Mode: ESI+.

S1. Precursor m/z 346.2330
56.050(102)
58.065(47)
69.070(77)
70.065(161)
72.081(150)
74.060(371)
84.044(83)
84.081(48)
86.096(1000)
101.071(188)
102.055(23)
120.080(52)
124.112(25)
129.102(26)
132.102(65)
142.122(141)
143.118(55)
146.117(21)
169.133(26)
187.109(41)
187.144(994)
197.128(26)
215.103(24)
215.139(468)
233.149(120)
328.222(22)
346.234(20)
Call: [M+H]+ of C16H31N3O5; a weak lead is Thr-Leu-Ile, CCC(C)C(NC(=O)C(CC(C)C)NC(=O)C(N)C(C)O)C(=O)O or something close to it. Class: Polypeptides. Retention time: 2.3 min.
Chance of each structure for C16H31N3O5 [M+H]+: Thr-Ile-Ile, CCC(C)C(NC(=O)C(NC(=O)C(N)C(C)O)C(C)CC)C(=O)O: 0.13 | Thr-Ile-Leu, CCC(C)C(NC(=O)C(N)C(C)O)C(=O)NC(CC(C)C)C(=O)O: 0.07 | Thr-Leu-Ile, CCC(C)C(NC(=O)C(CC(C)C)NC(=O)C(N)C(C)O)C(=O)O: 0.05 | other: 0.75
Fragment ions: 346.234 C16H32N3O5+ precursor | 233.149 C10H21N2O4+ loss of C6H11NO | 215.139 C10H19N2O3+ loss of C6H13NO2 | 187.144 C9H19N2O2+ loss of C7H13NO3 | 143.118 C7H15N2O+ | 142.122 C8H16NO+ | 132.102 C6H14NO2+ | 120.080 C8H10N+ | 101.071 C4H9N2O+ | 86.096 C5H12N+ | 84.081 C5H10N+ | 84.044 C4H6NO+ | 74.060 C3H8NO+ | 72.081 C4H10N+ | 70.065 C4H8N+ | 69.070 C5H9+ | 58.065 C3H8N+ | 56.050 C3H6N+

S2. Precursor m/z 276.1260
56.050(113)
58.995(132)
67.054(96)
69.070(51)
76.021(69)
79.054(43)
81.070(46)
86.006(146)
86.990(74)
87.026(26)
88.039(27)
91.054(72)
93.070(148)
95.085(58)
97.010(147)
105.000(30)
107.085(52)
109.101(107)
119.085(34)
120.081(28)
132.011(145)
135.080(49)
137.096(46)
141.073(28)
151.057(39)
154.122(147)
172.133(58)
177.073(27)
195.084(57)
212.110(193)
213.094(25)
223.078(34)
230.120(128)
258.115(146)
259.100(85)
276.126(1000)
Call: [M+H]+ of C12H21NO4S; best candidate, uncertain: 2-(7-carboxyheptyl)-1,3-thiazolidine-4-carboxylic acid, O=C(O)CCCCCCCC1NC(C(=O)O)CS1. Class: Carboxylic acids and derivatives. Retention time: 2.3 min.
Chance of each structure for C12H21NO4S [M+H]+: 2-(7-carboxyheptyl)-1,3-thiazolidine-4-carboxylic acid, O=C(O)CCCCCCCC1NC(C(=O)O)CS1: 0.68 | other: 0.32
Fragment ions: 276.126 C12H22NO4S+ precursor | 259.100 C12H19O4S+ loss of NH3 | 258.115 C12H20NO3S+ loss of H2O | 230.120 C11H20NO2S+ loss of CH2O2 | 223.078 C12H15O2S+ loss of 2 H2O + NH3 | 213.094 C11H17O2S+ loss of CH5NO2 | 212.110 C11H18NOS+ loss of CH2O2 + H2O | 195.084 C11H15OS+ loss of CH7NO3 | 177.073 C11H13S+ loss of CH9NO4 | 172.133 C9H18NO2+ loss of C3H4O2S | 154.122 C9H16NO+ loss of C3H6O3S | 151.057 C9H11S+ loss of C3H11NO4 | 141.073 C8H13S+ loss of C4H9NO4 | 137.096 C9H13O+ loss of C3H9NO3S | 135.080 C9H11O+ loss of C3H11NO3S | 132.011 C4H6NO2S+ loss of C8H16O2 | 120.081 C8H10N+ loss of C4H12O4S | 119.085 C9H11+ loss of C3H11NO4S | 109.101 C8H13+ loss of C4H9NO4S | 107.085 C8H11+ loss of C4H11NO4S | 105.000 C3H5O2S+ loss of C9H17NO2 | 97.010 C5H5S+ loss of C7H17NO4 | 95.085 C7H11+ loss of C5H11NO4S | 93.070 C7H9+ loss of C5H13NO4S | 91.054 C7H7+ loss of C5H15NO4S | 88.039 C3H6NO2+ loss of C9H16O2S | 87.026 C4H7S+ loss of C8H15NO4 | 86.990 C3H3OS+ loss of C9H19NO3 | 86.006 C3H4NS+ loss of C9H18O4 | 81.070 C6H9+ loss of C6H13NO4S | 79.054 C6H7+ loss of C6H15NO4S | 76.021 C2H6NS+ | 69.070 C5H9+ | 67.054 C5H7+ | 58.995 C2H3S+ | 56.050 C3H6N+

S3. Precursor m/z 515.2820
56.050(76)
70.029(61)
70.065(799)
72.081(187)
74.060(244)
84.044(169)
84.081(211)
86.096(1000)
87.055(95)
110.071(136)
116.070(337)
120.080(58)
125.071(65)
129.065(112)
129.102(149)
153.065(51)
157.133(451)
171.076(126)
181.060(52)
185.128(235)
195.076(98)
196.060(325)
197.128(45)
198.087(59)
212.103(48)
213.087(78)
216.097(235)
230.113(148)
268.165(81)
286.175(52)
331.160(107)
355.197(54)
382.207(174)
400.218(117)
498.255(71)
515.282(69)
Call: Likely formula C22H38N6O8 ([M+H]+, ion C22H39N6O8+). A better scan would help confirm this. Retention time: 2.1 min.
Chance of each structure for C22H38N6O8 [M+H]+: CC(C)CC(NC(=O)C(C)NC(=O)C1CCCN1)C(=O)NC(CO)C(=O)NC(CCC(N)=O)C(=O)O (in silico): 0.11 | other: 0.89
Fragment ions: 515.282 C22H39N6O8+ precursor | 498.255 C22H36N5O8+ loss of NH3 | 400.218 C17H30N5O6+ loss of C5H9NO2 | 382.207 C17H28N5O5+ loss of C5H11NO3 | 355.197 C16H27N4O5+ loss of C6H12N2O3 | 331.160 C13H23N4O6+ loss of C9H16N2O2 | 286.175 C13H24N3O4+ | 268.165 C13H22N3O3+ | 230.113 C9H16N3O4+ | 216.097 C8H14N3O4+ | 213.087 C9H13N2O4+ | 212.103 C9H14N3O3+ | 198.087 C8H12N3O3+ | 197.128 C10H17N2O2+ | 196.060 C9H10NO4+ | 195.076 C9H11N2O3+ | 185.128 C9H17N2O2+ | 181.060 C8H9N2O3+ | 171.076 C7H11N2O3+ | 157.133 C8H17N2O+ | 153.065 C7H9N2O2+ | 129.102 C6H13N2O+ | 129.065 C5H9N2O2+ | 125.071 C6H9N2O+ | 120.080 C8H10N+ | 116.070 C5H10NO2+ | 110.071 C5H8N3+ | 87.055 C3H7N2O+ | 86.096 C5H12N+ | 84.081 C5H10N+ | 84.044 C4H6NO+ | 74.060 C3H8NO+ | 72.081 C4H10N+ | 70.065 C4H8N+ | 70.029 C3H4NO+ | 56.050 C3H6N+

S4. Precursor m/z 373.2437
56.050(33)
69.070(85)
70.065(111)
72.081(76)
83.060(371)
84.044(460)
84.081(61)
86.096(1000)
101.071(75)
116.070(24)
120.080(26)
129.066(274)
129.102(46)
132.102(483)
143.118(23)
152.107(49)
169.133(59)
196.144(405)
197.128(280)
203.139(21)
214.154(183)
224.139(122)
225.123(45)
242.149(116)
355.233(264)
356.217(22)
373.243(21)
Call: [M+H]+ of C17H32N4O5; a weak lead is Gln-Leu-Ile, CCC(C)C(NC(=O)C(CC(C)C)NC(=O)C(N)CCC(N)=O)C(=O)O or something close to it. Retention time: 2.3 min.
Chance of each structure for C17H32N4O5 [M+H]+: Gln-Ile-Leu, CCC(C)C(NC(=O)C(N)CCC(N)=O)C(=O)NC(CC(C)C)C(=O)O: 0.08 | Gln-Leu-Ile, CCC(C)C(NC(=O)C(CC(C)C)NC(=O)C(N)CCC(N)=O)C(=O)O: 0.05 | Gln-Leu-Leu, CC(C)CC(NC(=O)C(CC(C)C)NC(=O)C(N)CCC(N)=O)C(=O)O: 0.05 | other: 0.82
Fragment ions: 373.243 C17H33N4O5+ precursor | 355.233 C17H31N4O4+ loss of H2O | 242.149 C11H20N3O3+ loss of C6H13NO2 | 225.123 C11H17N2O3+ loss of C6H16N2O2 | 224.139 C11H18N3O2+ loss of C6H15NO3 | 214.154 C10H20N3O2+ loss of C7H13NO3 | 197.128 C10H17N2O2+ loss of C7H16N2O3 | 196.144 C10H18N3O+ loss of C7H15NO4 | 169.133 C9H17N2O+ | 152.107 C9H14NO+ | 132.102 C6H14NO2+ | 129.102 C6H13N2O+ | 129.066 C5H9N2O2+ | 101.071 C4H9N2O+ | 86.096 C5H12N+ | 84.081 C5H10N+ | 84.044 C4H6NO+ | 83.060 C4H7N2+ | 72.081 C4H10N+ | 70.065 C4H8N+ | 69.070 C5H9+

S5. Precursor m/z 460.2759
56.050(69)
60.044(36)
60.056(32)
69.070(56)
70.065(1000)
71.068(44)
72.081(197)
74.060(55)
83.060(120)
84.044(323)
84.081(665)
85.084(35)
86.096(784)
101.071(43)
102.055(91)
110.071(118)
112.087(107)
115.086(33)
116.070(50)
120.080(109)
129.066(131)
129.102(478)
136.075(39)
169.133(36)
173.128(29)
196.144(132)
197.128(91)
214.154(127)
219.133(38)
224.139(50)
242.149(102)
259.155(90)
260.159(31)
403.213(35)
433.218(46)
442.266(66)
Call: Likely formula C20H37N5O7 ([M+H]+, ion C20H38N5O7+). A better scan would help confirm this. Retention time: 2.2 min.
Fragment ions: 442.266 C20H36N5O6+ loss of H2O | 242.149 C11H20N3O3+ | 224.139 C11H18N3O2+ | 214.154 C10H20N3O2+ | 197.128 C10H17N2O2+ | 196.144 C10H18N3O+ | 129.102 C6H13N2O+ | 129.066 C5H9N2O2+ | 120.080 C8H10N+ | 116.070 C5H10NO2+ | 112.087 C5H10N3+ | 110.071 C5H8N3+ | 102.055 C4H8NO2+ | 101.071 C4H9N2O+ | 86.096 C5H12N+ | 84.081 C5H10N+ | 84.044 C4H6NO+ | 83.060 C4H7N2+ | 74.060 C3H8NO+ | 72.081 C4H10N+ | 70.065 C4H8N+ | 69.070 C5H9+ | 56.050 C3H6N+

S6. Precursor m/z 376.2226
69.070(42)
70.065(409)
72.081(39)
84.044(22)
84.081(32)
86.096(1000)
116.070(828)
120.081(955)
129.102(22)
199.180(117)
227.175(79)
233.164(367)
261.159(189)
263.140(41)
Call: [M+H]+ of C20H29N3O4; a weak lead is Leu-Phe-Pro, CC(C)CC(N)C(=O)NC(Cc1ccccc1)C(=O)N1CCCC1C(=O)O or something close to it. Class: Carboxylic acids and derivatives. Retention time: 2.3 min.
Chance of each structure for C20H29N3O4 [M+H]+: Leu-Phe-Pro, CC(C)CC(N)C(=O)NC(Cc1ccccc1)C(=O)N1CCCC1C(=O)O: 0.25 | Ile-Phe-Pro, CCC(C)C(N)C(=O)NC(Cc1ccccc1)C(=O)N1CCCC1C(=O)O: 0.09 | Phe-Leu-Pro, CC(C)CC(NC(=O)C(N)Cc1ccccc1)C(=O)N1CCCC1C(=O)O: 0.04 | Phe-Ile-Pro, CCC(C)C(NC(=O)C(N)Cc1ccccc1)C(=O)N1CCCC1C(=O)O: 0.04 | other: 0.58
Fragment ions: 261.159 C15H21N2O2+ loss of C5H9NO2 | 233.164 C14H21N2O+ loss of C6H9NO3 | 227.175 C12H23N2O2+ loss of C8H7NO2 | 199.180 C11H23N2O+ loss of C9H7NO3 | 120.081 C8H10N+ | 116.070 C5H10NO2+ | 86.096 C5H12N+ | 70.065 C4H8N+ | 69.070 C5H9+

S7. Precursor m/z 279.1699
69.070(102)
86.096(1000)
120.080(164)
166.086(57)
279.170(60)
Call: [M+H]+ of C15H22N2O3; a weak lead is H-Leu-Phe-OH, CC(C)CC(N)C(=O)NC(Cc1ccccc1)C(=O)O or something close to it. Class: Carboxylic acids and derivatives. Retention time: 2.3 min.
Chance of each structure for C15H22N2O3 [M+H]+: H-Leu-Phe-OH, CC(C)CC(N)C(=O)NC(Cc1ccccc1)C(=O)O: 0.52 | H-Ile-Phe, CCC(C)C(N)C(=O)NC(Cc1ccccc1)C(=O)O: 0.06 | other: 0.42
Fragment ions: 279.170 C15H23N2O3+ precursor | 166.086 C9H12NO2+ loss of C6H11NO | 120.080 C8H10N+ loss of C7H13NO3 | 86.096 C5H12N+ loss of C10H11NO3 | 69.070 C5H9+

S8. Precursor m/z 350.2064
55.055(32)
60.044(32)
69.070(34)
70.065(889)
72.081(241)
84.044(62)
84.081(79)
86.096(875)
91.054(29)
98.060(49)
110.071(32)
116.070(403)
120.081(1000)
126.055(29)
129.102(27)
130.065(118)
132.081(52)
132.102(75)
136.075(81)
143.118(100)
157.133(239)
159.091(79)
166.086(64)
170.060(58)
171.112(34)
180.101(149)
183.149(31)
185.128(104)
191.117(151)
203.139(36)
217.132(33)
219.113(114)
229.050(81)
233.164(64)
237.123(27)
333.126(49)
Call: [M+H]+ of C18H27N3O4; a weak lead is Leu-Ala-Phe, CC(C)CC(N)C(=O)NC(C)C(=O)NC(Cc1ccccc1)C(=O)O or something close to it. Retention time: 2.4 min.
Fragment ions: 233.164 C14H21N2O+ loss of C4H7NO3 | 219.113 C12H15N2O2+ loss of C6H13NO2 | 191.117 C11H15N2O+ loss of C7H13NO3 | 185.128 C9H17N2O2+ loss of C9H11NO2 | 180.101 C10H14NO2+ loss of C8H14N2O2 | 170.060 C11H8NO+ loss of C7H20N2O3 | 166.086 C9H12NO2+ loss of C9H16N2O2 | 159.091 C10H11N2+ loss of C8H17NO4 | 157.133 C8H17N2O+ loss of C10H11NO3 | 143.118 C7H15N2O+ | 136.075 C8H10NO+ | 132.102 C6H14NO2+ | 132.081 C9H10N+ | 130.065 C9H8N+ | 120.081 C8H10N+ | 116.070 C5H10NO2+ | 98.060 C5H8NO+ | 86.096 C5H12N+ | 84.081 C5H10N+ | 84.044 C4H6NO+ | 72.081 C4H10N+ | 70.065 C4H8N+

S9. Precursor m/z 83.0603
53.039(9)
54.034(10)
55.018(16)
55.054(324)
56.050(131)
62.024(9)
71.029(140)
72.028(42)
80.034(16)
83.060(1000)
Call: Likely formula C4H6N2 ([M+H]+, ion C4H7N2+). Retention time: 2.1 min.

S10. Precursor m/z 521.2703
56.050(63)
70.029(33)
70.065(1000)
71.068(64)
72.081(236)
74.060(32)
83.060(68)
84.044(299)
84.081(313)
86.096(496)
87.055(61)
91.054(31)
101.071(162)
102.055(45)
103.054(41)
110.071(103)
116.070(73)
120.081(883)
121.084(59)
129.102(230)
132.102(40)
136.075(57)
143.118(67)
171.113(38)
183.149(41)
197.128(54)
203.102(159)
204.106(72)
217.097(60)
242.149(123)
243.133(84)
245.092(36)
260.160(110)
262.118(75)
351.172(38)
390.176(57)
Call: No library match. Tentative formulas, best first: C24H37N6O7+ (94% of fragment height). Fragments with one fitting formula: 143.118 C7H15N2O+, 136.075 C8H10NO+, 129.102 C6H13N2O+, 120.081 C8H10N+, 116.070 C5H10NO2+, 110.071 C5H8N3+, 101.071 C4H9N2O+, 87.055 C3H7N2O+, 86.096 C5H12N+, 84.081 C5H10N+, 84.044 C4H6NO+, 83.060 C4H7N2+, 72.081 C4H10N+, 70.065 C4H8N+, 56.050 C3H6N+. Often a marker: 120.081 (phenylalanine immonium), 86.096 (leucine or isoleucine immonium), 84.081 (lysine or pipecolate immonium); isomers are possible. Retention time: 2.3 min.

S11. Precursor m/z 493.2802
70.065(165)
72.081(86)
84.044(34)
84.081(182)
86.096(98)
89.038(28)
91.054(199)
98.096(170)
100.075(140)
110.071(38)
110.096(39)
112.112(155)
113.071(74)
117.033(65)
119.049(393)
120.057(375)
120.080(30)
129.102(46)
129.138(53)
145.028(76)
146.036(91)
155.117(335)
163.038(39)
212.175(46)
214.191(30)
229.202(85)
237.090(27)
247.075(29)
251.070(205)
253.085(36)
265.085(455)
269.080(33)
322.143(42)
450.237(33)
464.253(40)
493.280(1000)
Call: Likely formula C28H36N4O4 ([M+H]+, ion C28H37N4O4+). Retention time: 2.3 min.
Chance of each structure for C28H36N4O4 [M+H]+: O=C1C2c3cc(ccc3OC2c2ccc(O)cc2)C2CC(O)=NCCCN1CCCCNCCCN2: 0.24 | O=C1CC2NCCCNCCCCN(CCCN1)C(=O)C=Cc1ccc(O)c(c1)Oc1ccc2cc1: 0.20 | O=C1CC2NCCCNCCCCN(CCCN1)C(=O)C1c3c(cccc32)OC1c1ccc(O)cc1: 0.06 | O=C1CC2NCCCCNCCCN(CCCN1)C(=O)C1c3cc2ccc3OC1c1ccc(O)cc1: 0.03 | other: 0.47
Fragment ions: 493.280 C28H37N4O4+ precursor | 464.253 C27H34N3O4+ loss of CH3N | 450.237 C26H32N3O4+ loss of C2H5N | 322.143 C20H20NO3+ loss of C8H17N3O | 269.080 C16H13O4+ | 265.085 C17H13O3+ | 253.085 C16H13O3+ | 251.070 C16H11O3+ | 247.075 C17H11O2+ | 237.090 C16H13O2+ | 229.202 C11H25N4O+ | 214.191 C11H24N3O+ | 212.175 C11H22N3O+ | 163.038 C9H7O3+ | 155.117 C8H15N2O+ | 146.036 C9H6O2+• | 145.028 C9H5O2+ | 129.138 C7H17N2+ | 129.102 C6H13N2O+ | 120.080 C8H10N+ | 120.057 C8H8O+• | 119.049 C8H7O+ | 117.033 C8H5O+ | 113.071 C5H9N2O+ | 112.112 C7H14N+ | 110.096 C7H12N+ | 110.071 C5H8N3+ | 100.075 C5H10NO+ | 98.096 C6H12N+ | 91.054 C7H7+ | 89.038 C7H5+ | 86.096 C5H12N+ | 84.081 C5H10N+ | 84.044 C4H6NO+ | 72.081 C4H10N+ | 70.065 C4H8N+

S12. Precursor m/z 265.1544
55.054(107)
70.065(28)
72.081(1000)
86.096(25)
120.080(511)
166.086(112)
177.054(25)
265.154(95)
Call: Likely Valylphenylalanine, CC(C)C(N)C(=O)NC(Cc1ccccc1)C(=O)O or a close isomer (C14H20N2O3, [M+H]+). Class: Carboxylic acids and derivatives. Retention time: 2.1 min.
Chance of each structure for C14H20N2O3 [M+H]+: Valylphenylalanine, CC(C)C(N)C(=O)NC(Cc1ccccc1)C(=O)O: 0.77 | other: 0.23
Fragment ions: 265.154 C14H21N2O3+ precursor | 166.086 C9H12NO2+ loss of C5H9NO | 120.080 C8H10N+ loss of C6H11NO3 | 72.081 C4H10N+ loss of C10H11NO3 | 55.054 C4H7+

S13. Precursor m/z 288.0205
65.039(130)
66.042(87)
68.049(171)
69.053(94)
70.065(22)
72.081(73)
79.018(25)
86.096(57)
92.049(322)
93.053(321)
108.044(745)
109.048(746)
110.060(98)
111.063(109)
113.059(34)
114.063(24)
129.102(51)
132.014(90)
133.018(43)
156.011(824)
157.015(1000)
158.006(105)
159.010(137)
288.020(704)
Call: [M+H]+ of C10H10ClN3O3S; best candidate, uncertain: Cc1onc(NS(=O)(=O)c2ccc(N)cc2)c1Cl. A better scan would help confirm this. Retention time: 2.4 min.
Chance of each structure for C10H10ClN3O3S [M+H]+: Cc1onc(NS(=O)(=O)c2ccc(N)cc2)c1Cl: 0.57 | other: 0.43
Fragment ions: 288.020 C10H11ClN3O3S+ precursor | 159.010 C6H7O3S+ loss of C4H4ClN3 | 156.011 C6H6NO2S+ loss of C4H5ClN2O | 110.060 C6H8NO+ loss of C4H3ClN2O2S | 108.044 C6H6NO+ loss of C4H5ClN2O2S | 92.049 C6H6N+ loss of C4H5ClN2O3S | 68.049 C4H6N+ | 65.039 C5H5+

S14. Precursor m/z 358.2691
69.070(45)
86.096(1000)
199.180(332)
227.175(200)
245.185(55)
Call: Likely formula C18H35N3O4 ([M+H]+, ion C18H36N3O4+). Retention time: 2.4 min.
Chance of each structure for C18H35N3O4 [M+H]+: Leu-leu-leu, CC(C)CC(N)C(=O)NC(CC(C)C)C(=O)NC(CC(C)C)C(=O)O: 0.15 | Ile-Ile-Ile, CCC(C)C(N)C(=O)NC(C(=O)NC(C(=O)O)C(C)CC)C(C)CC: 0.04 | other: 0.81
Fragment ions: 245.185 C12H25N2O3+ loss of C6H11NO | 227.175 C12H23N2O2+ loss of C6H13NO2 | 199.180 C11H23N2O+ loss of C7H13NO3 | 86.096 C5H12N+ | 69.070 C5H9+

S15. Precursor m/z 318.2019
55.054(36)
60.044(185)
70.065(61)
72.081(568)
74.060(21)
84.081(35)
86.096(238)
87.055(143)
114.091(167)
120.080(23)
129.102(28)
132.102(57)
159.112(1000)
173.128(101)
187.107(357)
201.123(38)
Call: [M+H]+ of C14H27N3O5; a weak lead is Ser-Val-Leu, CC(C)CC(NC(=O)C(NC(=O)C(N)CO)C(C)C)C(=O)O or something close to it. Retention time: 2.2 min.
Chance of each structure for C14H27N3O5 [M+H]+: Ser-Val-Ile, CCC(C)C(NC(=O)C(NC(=O)C(N)CO)C(C)C)C(=O)O: 0.20 | Ser-Val-Leu, CC(C)CC(NC(=O)C(NC(=O)C(N)CO)C(C)C)C(=O)O: 0.15 | Ser-Leu-Val, CC(C)CC(NC(=O)C(N)CO)C(=O)NC(C(=O)O)C(C)C: 0.07 | other: 0.58
Fragment ions: 187.107 C8H15N2O3+ loss of C6H13NO2 | 173.128 C8H17N2O2+ loss of C6H11NO3 | 159.112 C7H15N2O2+ loss of C7H13NO3 | 132.102 C6H14NO2+ loss of C8H14N2O3 | 114.091 C6H12NO+ | 87.055 C3H7N2O+ | 86.096 C5H12N+ | 72.081 C4H10N+ | 70.065 C4H8N+ | 60.044 C2H6NO+

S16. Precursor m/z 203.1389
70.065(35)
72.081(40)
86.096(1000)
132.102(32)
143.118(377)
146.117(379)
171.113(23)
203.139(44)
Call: [M+H]+ of C9H18N2O3; a weak lead is methyl (2S)-2-[(2-aminoacetyl)amino]-4-methylpentanoate, COC(=O)C(CC(C)C)NC(=O)CN or something close to it. Class: Carboxylic acids and derivatives. Retention time: 2.2 min.
Chance of each structure for C9H18N2O3 [M+H]+: methyl (2S)-2-[(2-aminoacetyl)amino]-4-methylpentanoate, COC(=O)C(CC(C)C)NC(=O)CN: 0.66 | methyl (2S,3S)-2-[(2-aminoacetyl)amino]-3-methylpentanoate, CCC(C)C(NC(=O)CN)C(=O)OC: 0.03 | other: 0.31
Fragment ions: 203.139 C9H19N2O3+ precursor | 146.117 C7H16NO2+ loss of C2H3NO | 143.118 C7H15N2O+ loss of C2H4O2 | 86.096 C5H12N+ loss of C4H7NO3

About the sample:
Source: Mus musculus
Acquired on: Q Exactive
Preparation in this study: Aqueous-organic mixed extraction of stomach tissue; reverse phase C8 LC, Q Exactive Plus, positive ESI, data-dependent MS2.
Run details: material: stomach tissue; time: 89 days; method: C8 reverse phase, positive ESI, Q Exactive Plus, ddMS2; health: uninfected; stomach position: middle
Data set: Mice GIMap Stomach Positive
MassIVE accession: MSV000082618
